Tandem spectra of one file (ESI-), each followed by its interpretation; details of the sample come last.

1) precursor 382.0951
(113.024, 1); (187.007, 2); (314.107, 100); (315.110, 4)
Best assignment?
Likely formula C14H21NO5S ([M-H+HCOONa]-, ion C15H21NNaO7S-). This ion alone may not settle the call. CE 20.

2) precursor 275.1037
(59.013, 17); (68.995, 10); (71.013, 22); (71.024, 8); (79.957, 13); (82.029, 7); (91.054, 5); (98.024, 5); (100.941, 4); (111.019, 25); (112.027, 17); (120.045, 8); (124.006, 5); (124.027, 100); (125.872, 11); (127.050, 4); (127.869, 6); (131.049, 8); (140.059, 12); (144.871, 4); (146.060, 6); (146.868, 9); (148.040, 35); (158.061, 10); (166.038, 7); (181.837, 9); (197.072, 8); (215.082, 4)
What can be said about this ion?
Ion formula probably C14H15N2O4-. CE 50.
Peak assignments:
- 215.082 C12H11N2O2- (C2H4O2 lost)
- 197.072 C12H9N2O- (C2H6O3 lost)
- 158.061 C10H8NO- (C4H7NO3 lost)
- 148.040 C8H6NO2- (C6H9NO2 lost)
- 146.060 C9H8NO- (C5H7NO3 lost)
- 140.059 C6H8N2O2-•
- 131.049 C9H7O- (C5H8N2O3 lost)
- 127.050 C5H7N2O2- (C9H8O2 lost)
- 124.027 C5H4N2O2-•
- 120.045 C7H6NO- (C7H9NO3 lost)
- 112.027 C4H4N2O2-•
- 111.019 C4H3N2O2- (C10H12O2 lost)
- 98.024 C4H4NO2- (C10H11NO2 lost)
- 91.054 C7H7- (C7H8N2O4 lost)
- 82.029 C4H4NO- (C10H11NO3 lost)
- 71.024 C2H3N2O-
- 71.013 C3H3O2-
- 59.013 C2H3O2-

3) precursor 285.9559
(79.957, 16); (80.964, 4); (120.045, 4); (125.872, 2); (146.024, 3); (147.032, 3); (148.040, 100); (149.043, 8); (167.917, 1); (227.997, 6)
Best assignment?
Candidate ion formulas, none certain: C10H9BrNO2S- (score 0.19, explains 63%). CE 50.

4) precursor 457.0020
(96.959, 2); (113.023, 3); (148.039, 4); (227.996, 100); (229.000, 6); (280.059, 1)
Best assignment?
The ion at 227.996 would be the monomer if this is a proton-bound dimer. Candidate ion formulas, none certain: C16H13N2O10S2- (score 0.57, explains 100%). Top candidate: [M-H]- of C16H14N2O10S2. CE 30.

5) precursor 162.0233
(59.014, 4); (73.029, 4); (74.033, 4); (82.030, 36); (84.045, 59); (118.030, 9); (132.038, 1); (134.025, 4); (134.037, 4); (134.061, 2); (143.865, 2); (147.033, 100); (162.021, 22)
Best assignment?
Likely formula C5H9NO3S ([M-H]-, ion C5H8NO3S-). CE 15.

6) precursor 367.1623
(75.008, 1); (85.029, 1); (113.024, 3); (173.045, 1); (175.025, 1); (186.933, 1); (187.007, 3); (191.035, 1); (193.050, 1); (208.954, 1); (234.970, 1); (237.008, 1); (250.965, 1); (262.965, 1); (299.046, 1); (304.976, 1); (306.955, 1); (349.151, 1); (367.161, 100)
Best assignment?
Ion formula probably C15H27O10-. CE 15.

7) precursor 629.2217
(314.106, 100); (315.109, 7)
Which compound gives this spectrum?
Ion formula C28H41N2O10S2-; adduct and structure open. This ion alone may not settle the call. CE 25.

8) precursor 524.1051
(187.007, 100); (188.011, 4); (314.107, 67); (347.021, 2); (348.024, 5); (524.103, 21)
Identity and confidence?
Candidate ion formulas, none certain: C26H22NO9S- (score 0.11, explains 100%). CE 20.

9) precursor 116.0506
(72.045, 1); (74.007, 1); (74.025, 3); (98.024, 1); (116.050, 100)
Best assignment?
Ion formula probably C8H6N-. CE 20.

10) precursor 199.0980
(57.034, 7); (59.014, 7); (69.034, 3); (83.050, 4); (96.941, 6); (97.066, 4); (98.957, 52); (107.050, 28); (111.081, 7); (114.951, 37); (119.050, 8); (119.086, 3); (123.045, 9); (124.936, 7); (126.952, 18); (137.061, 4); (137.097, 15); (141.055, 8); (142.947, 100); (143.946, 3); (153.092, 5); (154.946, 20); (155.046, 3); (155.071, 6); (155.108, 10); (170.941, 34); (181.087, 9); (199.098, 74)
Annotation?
Ion formula probably C10H15O4-. Much of the strong signal is not assigned to this ion. CE 20.

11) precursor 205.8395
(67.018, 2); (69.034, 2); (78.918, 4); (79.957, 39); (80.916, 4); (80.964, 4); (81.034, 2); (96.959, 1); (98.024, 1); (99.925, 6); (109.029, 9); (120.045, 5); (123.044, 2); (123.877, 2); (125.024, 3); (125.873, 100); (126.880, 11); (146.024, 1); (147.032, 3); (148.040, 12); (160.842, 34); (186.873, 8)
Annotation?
Likely inorganic or metal-containing ion. CE 50.

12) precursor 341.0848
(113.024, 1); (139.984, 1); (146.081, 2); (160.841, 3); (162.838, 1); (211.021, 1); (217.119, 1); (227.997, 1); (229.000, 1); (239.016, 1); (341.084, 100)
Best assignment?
Likely formula C11H22N2O6S2 ([M-H]-, ion C11H21N2O6S2-). Likely class: Carboxylic acids and derivatives. A better scan would help confirm this. CE 25.
Peak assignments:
- 341.084 C11H21N2O6S2- (precursor)
- 239.016 C6H11N2O4S2- (C5H10O2 lost)
- 229.000 C9H9O3S2- (C2H12N2O3 lost)
- 217.119 C9H17N2O4- (C2H4O2S2 lost)
- 211.021 C5H11N2O3S2- (C6H10O3 lost)
- 146.081 C6H12NO3- (C5H9NO3S2 lost)
- 139.984 C2H6NO2S2-
- 113.024 C5H5O3-
Structure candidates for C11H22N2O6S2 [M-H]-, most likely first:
- CC(C)(CO)C(O)C(=O)NCCC(=O)NCCS(=O)(=O)S (in silico), p=11%
- other, p=89%

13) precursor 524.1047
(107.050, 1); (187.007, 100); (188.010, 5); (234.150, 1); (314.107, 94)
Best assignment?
Candidate ion formulas, none certain: C26H22NO9S- (score 0.16, explains 100%). CE 30.

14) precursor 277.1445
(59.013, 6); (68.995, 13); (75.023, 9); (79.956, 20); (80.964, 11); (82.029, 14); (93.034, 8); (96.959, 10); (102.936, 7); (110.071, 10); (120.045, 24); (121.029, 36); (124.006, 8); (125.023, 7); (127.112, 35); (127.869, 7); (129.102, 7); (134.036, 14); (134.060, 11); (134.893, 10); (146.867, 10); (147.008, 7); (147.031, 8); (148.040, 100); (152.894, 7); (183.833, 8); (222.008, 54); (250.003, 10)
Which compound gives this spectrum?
Ion formula probably C16H21O4-. Much of the strong signal is not assigned to this ion. CE 50.

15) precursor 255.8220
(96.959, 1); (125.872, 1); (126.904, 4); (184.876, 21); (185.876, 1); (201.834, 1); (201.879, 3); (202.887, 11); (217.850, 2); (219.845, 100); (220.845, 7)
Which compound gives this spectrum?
Likely inorganic or metal-containing ion. CE 50.

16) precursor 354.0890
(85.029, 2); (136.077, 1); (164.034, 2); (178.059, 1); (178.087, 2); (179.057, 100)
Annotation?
No confident match or formula. CE 40.

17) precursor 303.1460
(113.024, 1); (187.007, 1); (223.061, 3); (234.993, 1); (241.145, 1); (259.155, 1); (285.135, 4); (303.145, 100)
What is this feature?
Candidate ion formulas, none certain: C14H23O7- (score 0.88, explains 80%); C15H19N4O3- (score 0.12, explains 80%). Top candidate: [M-H]- of C14H24O7. Under C14H23O7-: main product ions: 285.135 C14H21O6-, 259.155 C13H23O5-, 241.145 C13H21O4-, 223.061 C11H11O5-, 113.024 C5H5O3-. Precursor loses H2O to 285.135, CO2 to 259.155. CE 15.

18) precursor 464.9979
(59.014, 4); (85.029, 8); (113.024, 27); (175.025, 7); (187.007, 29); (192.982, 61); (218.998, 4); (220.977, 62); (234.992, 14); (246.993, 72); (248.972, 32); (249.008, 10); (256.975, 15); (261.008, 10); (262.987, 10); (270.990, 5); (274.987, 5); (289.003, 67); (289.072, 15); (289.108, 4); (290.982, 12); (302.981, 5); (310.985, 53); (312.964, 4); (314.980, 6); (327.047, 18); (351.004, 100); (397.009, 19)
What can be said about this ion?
Low-mass fragments fit 113.024 C5H5O3-, 85.029 C4H5O2-. Commonly read as 113.024 (hexuronic acid or hexose fragment), though other structures fit. CE 30.

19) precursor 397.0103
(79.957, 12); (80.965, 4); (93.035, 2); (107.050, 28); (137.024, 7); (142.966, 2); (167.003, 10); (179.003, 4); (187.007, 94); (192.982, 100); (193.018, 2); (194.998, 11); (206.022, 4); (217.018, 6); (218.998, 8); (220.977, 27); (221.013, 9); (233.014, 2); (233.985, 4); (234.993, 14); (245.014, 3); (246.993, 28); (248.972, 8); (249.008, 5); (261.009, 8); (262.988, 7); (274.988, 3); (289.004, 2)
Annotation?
Candidate ion formulas, none certain: C13H9N4O9S- (score 0.18, explains 100%). Precursor loses C6H8O6 to 220.977. CE 40.

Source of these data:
Source given for the study: Homo sapiens
Study: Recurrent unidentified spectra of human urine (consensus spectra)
